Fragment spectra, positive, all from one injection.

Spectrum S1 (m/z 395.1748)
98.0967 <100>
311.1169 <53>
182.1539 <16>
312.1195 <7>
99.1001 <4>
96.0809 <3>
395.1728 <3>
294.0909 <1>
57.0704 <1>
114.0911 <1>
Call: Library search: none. No formula scored well. Fragments with one fitting formula: 98.0967 C6H12N+. Observed at 3.4 min.

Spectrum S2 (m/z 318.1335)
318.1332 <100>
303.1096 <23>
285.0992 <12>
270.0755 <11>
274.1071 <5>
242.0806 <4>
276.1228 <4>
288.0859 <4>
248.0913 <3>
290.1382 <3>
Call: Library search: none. No formula scored well. Observed at 3.4 min.

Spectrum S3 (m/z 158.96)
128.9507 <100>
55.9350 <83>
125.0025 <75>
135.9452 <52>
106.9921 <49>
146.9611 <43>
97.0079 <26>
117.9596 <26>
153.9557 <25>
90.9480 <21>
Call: Reads as inorganic or metal-containing ion. Observed at 3.4 min.

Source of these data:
Sample origin: Euphorbiaceae
Instrument: Q-Exactive Plus
Preparation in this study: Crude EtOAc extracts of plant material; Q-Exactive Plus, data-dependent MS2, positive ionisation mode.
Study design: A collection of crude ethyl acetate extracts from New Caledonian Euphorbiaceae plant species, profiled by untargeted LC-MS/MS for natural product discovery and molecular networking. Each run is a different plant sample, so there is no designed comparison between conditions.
Material: plant crude extract
Setting: New Caledonia
Method: Q-Exactive Plus, ddMS2, positive mode
Extract: ethyl acetate
Data set: New Caledonian Euphorbiaceae part1
